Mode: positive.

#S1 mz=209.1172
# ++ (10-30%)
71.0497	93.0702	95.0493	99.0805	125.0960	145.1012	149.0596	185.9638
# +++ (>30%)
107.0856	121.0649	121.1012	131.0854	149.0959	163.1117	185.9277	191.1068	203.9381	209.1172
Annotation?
By mass alone: 149.0959 C10H13O+, 131.0854 C10H11+, 107.0856 C8H11+. RT 1.8 min.

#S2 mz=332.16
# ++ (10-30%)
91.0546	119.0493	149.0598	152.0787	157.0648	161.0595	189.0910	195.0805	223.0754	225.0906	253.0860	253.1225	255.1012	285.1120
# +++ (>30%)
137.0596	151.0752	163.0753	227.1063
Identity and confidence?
Probably not a sample metabolite as such: calcium adduct ion, CaC11H29N2O5Na+. Confidence 0.57. RT 1.8 min.

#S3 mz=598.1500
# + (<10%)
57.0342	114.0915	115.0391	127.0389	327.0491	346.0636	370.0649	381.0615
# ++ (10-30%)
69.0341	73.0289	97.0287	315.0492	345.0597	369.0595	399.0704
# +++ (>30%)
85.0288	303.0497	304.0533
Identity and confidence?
Tentative composition C26H29O16+. The selected precursor is its M+1 isotope peak. Confidence 0.76. RT 1.8 min.

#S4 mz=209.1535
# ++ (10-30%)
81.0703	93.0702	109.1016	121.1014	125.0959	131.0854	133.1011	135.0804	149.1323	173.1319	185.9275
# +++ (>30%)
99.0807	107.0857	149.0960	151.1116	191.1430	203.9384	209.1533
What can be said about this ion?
By mass alone: 151.1116 C10H15O+, 149.0960 C10H13O+, 107.0857 C8H11+. RT 1.9 min.

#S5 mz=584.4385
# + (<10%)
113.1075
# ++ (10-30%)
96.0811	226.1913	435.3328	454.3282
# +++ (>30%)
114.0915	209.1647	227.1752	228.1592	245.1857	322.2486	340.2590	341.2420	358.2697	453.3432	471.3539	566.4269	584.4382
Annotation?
By mass alone: 114.0915 C6H12NO+, 113.1075 C6H13N2+, 96.0811 C6H10N+. RT 1.9 min.

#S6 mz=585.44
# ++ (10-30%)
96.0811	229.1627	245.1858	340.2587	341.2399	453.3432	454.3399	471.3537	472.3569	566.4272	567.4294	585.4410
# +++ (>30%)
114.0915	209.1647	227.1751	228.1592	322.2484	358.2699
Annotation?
Tentatively NCCCCCC(=O)NCCCCCC(=O)NCCCCCC(=O)NCCCCCC(=O)NCCCCCC(=O)O (C30H57N5O6, [M+H]+). The selected precursor is its M+1 isotope peak. Confidence 0.58. RT 1.9 min.

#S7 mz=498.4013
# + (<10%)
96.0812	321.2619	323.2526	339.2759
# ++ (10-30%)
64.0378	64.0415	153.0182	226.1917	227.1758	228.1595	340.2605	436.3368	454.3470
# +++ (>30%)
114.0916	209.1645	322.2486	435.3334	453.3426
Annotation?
By mass alone: 114.0916 C6H12NO+, 96.0812 C6H10N+. RT 1.9 min.

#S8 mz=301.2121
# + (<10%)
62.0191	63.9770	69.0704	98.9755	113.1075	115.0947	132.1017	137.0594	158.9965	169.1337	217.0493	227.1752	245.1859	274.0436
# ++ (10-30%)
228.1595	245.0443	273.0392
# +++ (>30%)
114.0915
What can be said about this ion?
By mass alone: 132.1017 C6H14NO2+, 114.0915 C6H12NO+. RT 1.9 min.

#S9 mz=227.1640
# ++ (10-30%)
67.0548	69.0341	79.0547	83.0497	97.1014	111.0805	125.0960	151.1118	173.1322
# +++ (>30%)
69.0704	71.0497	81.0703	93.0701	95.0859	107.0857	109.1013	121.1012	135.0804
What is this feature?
By mass alone: 107.0857 C8H11+, 95.0859 C7H11+, 81.0703 C6H9+. RT 1.9 min.

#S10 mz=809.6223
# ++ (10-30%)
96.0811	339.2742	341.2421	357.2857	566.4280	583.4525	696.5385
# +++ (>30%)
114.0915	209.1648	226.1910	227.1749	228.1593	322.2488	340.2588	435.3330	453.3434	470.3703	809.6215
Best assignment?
By mass alone: 114.0915 C6H12NO+, 96.0811 C6H10N+. RT 1.9 min.

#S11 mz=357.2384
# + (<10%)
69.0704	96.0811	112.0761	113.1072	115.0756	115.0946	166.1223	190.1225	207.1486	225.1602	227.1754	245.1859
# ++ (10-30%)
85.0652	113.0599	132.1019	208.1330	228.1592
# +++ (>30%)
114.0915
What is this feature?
By mass alone: 114.0915 C6H12NO+, 113.0599 C6H9O2+, 85.0652 C5H9O+. RT 2.0 min.

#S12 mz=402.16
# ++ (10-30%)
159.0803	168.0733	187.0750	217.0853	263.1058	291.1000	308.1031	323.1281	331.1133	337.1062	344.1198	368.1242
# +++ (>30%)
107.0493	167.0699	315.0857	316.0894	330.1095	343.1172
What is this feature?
Probably not a sample metabolite as such: calcium adduct ion, CaC14H34O8S+. Confidence 0.70. RT 2.0 min.

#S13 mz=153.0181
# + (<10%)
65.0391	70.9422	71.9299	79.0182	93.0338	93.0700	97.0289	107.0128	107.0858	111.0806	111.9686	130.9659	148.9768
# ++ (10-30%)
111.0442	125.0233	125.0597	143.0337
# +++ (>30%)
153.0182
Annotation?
By mass alone: 125.0233 C6H5O3+, 93.0338 C6H5O+, 79.0182 C5H3O+. RT 2.0 min.

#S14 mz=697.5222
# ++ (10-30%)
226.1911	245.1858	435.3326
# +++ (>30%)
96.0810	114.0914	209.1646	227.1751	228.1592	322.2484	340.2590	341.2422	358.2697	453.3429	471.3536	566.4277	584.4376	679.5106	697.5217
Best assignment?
By mass alone: 114.0914 C6H12NO+, 96.0810 C6H10N+. RT 2.0 min.

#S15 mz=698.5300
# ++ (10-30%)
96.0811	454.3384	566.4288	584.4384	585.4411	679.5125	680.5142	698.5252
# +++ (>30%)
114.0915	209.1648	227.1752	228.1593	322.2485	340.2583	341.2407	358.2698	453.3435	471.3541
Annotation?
By mass alone: 114.0915 C6H12NO+, 96.0811 C6H10N+. RT 2.0 min.

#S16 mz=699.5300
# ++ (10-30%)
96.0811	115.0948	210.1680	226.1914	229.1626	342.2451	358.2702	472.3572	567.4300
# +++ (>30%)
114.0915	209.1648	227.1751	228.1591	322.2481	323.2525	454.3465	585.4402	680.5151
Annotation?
Tentative composition C36H69N6O7+. The selected precursor is its M+2 isotope peak. Confidence 0.63. RT 2.0 min.

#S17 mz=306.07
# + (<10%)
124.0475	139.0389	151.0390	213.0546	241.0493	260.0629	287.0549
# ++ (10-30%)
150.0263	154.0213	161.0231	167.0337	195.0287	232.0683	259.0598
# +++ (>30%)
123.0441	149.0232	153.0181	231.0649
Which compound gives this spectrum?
By mass alone: 139.0389 C7H7O3+, 123.0441 C7H7O2+. RT 2.0 min.

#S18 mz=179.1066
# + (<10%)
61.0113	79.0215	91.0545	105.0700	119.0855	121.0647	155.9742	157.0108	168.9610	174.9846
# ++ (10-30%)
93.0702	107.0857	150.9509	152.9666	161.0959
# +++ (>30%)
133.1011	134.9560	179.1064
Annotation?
By mass alone: 107.0857 C8H11+, 105.0700 C8H9+, 93.0702 C7H9+. RT 2.1 min.

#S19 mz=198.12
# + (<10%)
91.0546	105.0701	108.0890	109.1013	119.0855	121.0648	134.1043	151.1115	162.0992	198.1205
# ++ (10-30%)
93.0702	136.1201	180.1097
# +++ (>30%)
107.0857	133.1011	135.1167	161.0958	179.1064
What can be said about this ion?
Likely Loliolide, CC1(C)CC(O)CC2(C)OC(=O)C=C12 (C11H16O3, [M+H]+). Likely class: Benzofurans. The selected precursor is its M+1 isotope peak. Confidence 0.79. RT 2.1 min.

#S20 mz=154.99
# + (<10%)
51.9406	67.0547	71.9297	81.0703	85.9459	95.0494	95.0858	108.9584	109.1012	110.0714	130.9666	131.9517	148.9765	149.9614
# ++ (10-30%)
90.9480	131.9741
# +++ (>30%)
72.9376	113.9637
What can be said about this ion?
Likely inorganic or metal-containing ion. Confidence 0.80. RT 2.1 min.

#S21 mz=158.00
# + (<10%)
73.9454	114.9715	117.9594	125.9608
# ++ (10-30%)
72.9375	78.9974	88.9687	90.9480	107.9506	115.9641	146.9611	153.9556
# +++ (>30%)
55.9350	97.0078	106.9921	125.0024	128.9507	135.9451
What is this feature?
Likely inorganic or metal-containing ion. Confidence 0.80. RT 2.1 min.

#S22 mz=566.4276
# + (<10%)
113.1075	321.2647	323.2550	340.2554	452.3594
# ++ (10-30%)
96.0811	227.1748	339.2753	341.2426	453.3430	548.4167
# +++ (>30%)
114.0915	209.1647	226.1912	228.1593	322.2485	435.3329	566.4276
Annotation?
By mass alone: 114.0915 C6H12NO+, 113.1075 C6H13N2+, 96.0811 C6H10N+. RT 2.1 min.

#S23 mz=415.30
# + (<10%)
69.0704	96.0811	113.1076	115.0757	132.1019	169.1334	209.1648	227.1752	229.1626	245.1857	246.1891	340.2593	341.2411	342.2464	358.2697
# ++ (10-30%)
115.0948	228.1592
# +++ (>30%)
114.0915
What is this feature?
Tentative composition C21H40N3O5+. The selected precursor is its M+1 isotope peak. Confidence 0.75. RT 2.1 min.

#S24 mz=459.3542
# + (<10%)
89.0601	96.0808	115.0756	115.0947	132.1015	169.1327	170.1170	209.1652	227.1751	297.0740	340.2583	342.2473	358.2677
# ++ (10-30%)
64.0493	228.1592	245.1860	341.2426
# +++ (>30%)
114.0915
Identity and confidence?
By mass alone: 114.0915 C6H12NO+. RT 2.1 min.

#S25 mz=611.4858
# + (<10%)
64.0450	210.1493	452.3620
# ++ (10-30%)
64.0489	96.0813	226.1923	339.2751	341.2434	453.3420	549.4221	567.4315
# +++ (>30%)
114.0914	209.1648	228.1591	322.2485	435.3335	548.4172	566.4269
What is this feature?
By mass alone: 114.0914 C6H12NO+, 96.0813 C6H10N+. RT 2.1 min.

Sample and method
Organism: Euphorbiaceae
Mass spectrometer: Q-Exactive Plus
Preparation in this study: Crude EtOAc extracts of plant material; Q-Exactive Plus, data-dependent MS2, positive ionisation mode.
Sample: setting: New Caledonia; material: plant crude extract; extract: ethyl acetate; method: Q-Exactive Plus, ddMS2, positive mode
Project: New Caledonian Euphorbiaceae part1
